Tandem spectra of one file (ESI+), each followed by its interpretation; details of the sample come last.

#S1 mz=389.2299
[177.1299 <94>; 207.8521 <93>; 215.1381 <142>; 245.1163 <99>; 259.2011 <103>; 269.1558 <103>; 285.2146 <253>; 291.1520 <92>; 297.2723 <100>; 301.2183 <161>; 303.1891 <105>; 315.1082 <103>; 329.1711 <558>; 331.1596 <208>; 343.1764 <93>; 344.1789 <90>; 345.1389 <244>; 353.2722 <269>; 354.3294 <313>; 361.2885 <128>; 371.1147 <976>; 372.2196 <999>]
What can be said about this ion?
Tentative composition C21H34NaO5+. Retention time: 0.2 min.

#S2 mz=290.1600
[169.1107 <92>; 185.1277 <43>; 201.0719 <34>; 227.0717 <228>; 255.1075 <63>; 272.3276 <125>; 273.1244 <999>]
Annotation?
Ion formula C13H24NO6+; adduct and structure open. This scan alone may not settle the call. Some main peaks are unassigned, so the spectrum may be mixed. Retention time: 2.3 min.

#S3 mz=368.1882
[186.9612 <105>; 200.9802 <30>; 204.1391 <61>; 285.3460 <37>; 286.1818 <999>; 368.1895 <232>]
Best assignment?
Tentative formulas, best first: C22H26NO4+ 0.15. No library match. Retention time: 2.9 min.

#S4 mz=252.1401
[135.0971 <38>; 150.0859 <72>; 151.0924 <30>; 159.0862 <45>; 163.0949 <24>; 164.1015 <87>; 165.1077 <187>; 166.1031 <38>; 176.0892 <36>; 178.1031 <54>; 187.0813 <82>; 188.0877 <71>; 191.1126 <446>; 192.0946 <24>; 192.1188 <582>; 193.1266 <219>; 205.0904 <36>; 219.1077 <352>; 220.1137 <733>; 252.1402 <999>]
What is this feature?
Neutral losses: CH4O to 220.1137, C2H4O2 to 192.1188. No confident formula. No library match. Retention time: 3.0 min.

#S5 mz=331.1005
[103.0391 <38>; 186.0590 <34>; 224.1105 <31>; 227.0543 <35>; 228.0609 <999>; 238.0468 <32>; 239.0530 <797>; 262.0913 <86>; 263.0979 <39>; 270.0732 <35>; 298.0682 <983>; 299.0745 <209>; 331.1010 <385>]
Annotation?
Tentatively 4,4'-Sulfonylbis[2-(prop-2-en-1-yl)phenol], C=CCc1cc(S(=O)(=O)c2ccc(O)c(CC=C)c2)ccc1O (C18H18O4S, [M+H]+). This scan alone may not settle the call. (p = 0.69). Retention time: 3.2 min.
Candidates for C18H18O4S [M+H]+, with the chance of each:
- 4,4'-Sulfonylbis[2-(prop-2-en-1-yl)phenol], C=CCc1cc(S(=O)(=O)c2ccc(O)c(CC=C)c2)ccc1O, p=69%
- 1-prop-2-enoxy-4-(4-prop-2-enoxyphenyl)sulfonylbenzene, C=CCOc1ccc(S(=O)(=O)c2ccc(OCC=C)cc2)cc1, p=6%
- something else, p=25%

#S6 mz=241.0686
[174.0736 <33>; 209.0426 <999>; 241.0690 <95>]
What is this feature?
Neutral losses: CH4O to 209.0426. Tentative composition C9H14NaO6+. (p = 0.79). Retention time: 3.3 min.

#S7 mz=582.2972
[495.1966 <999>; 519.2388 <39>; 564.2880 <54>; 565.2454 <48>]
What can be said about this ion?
No confident formula. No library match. Retention time: 4.1 min.

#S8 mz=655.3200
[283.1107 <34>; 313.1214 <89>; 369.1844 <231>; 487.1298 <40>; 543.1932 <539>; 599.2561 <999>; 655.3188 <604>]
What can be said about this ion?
Neutral losses: C4H8 to 599.2561. Tentative formulas, best first: C40H48O6P+ 0.09. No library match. Retention time: 5.2 min.

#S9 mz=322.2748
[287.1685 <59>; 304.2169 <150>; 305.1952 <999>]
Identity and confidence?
Ion formula C20H36NO2+; adduct and structure open. Some main peaks are unassigned, so the spectrum may be mixed. Retention time: 6.6 min.

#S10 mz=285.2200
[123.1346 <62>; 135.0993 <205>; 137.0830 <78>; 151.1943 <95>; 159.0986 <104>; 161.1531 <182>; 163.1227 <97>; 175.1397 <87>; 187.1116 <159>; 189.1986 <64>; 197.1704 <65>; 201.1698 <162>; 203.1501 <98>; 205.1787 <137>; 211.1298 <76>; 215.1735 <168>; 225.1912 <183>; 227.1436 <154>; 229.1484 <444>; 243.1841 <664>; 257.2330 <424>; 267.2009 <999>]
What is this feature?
No confident formula. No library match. Retention time: 6.7 min.

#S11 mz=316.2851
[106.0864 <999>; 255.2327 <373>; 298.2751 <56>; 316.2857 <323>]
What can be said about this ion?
Assigned ions: 298.2751 C18H36NO2+, 255.2327 C16H31O2+, 106.0864 C4H12NO2+. Likely N,N-bis(2-hydroxyethyl)tetradecanamide, CCCCCCCCCCCCCC(=O)N(CCO)CCO or a close isomer (C18H37NO3, [M+H]+). (p = 0.73). Retention time: 6.9 min.
Candidates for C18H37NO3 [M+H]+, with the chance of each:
- N,N-bis(2-hydroxyethyl)tetradecanamide, CCCCCCCCCCCCCC(=O)N(CCO)CCO, p=73%
- something else, p=27%

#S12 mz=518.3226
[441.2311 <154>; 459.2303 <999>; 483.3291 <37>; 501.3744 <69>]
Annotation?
Ion formula C24H50NNaO7P+; adduct and structure open. This scan alone may not settle the call. Some main peaks are unassigned, so the spectrum may be mixed. Retention time: 7.5 min.

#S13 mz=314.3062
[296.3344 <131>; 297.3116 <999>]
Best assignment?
Ion formula C19H40NO2+; adduct and structure open. Some main peaks are unassigned, so the spectrum may be mixed. Retention time: 9.7 min.

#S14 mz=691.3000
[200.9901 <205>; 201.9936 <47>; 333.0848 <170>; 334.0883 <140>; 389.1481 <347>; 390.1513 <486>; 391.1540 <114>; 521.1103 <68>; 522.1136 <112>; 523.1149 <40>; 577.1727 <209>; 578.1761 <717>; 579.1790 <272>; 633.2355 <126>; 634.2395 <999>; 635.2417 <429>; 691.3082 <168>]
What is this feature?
Tentative formulas, best first: C37H47N4O5S2+ 0.20. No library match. Retention time: 9.9 min.

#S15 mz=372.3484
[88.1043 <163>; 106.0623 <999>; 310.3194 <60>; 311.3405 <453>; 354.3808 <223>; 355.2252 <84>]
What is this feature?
Ion formula C22H46NO3+; adduct and structure open. This scan alone may not settle the call. (p = 0.98). Retention time: 10.3 min.

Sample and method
Organism: Homo sapiens
Acquired on: LTQ Velos ETD
Study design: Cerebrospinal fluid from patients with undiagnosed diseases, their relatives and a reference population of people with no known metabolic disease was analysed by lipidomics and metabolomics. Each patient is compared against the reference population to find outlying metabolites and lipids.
This injection: material: cerebrospinal fluid; clinical group: reference population, no known metabolic disease; method: LC-MS/MS lipidomics, positive mode
Dataset: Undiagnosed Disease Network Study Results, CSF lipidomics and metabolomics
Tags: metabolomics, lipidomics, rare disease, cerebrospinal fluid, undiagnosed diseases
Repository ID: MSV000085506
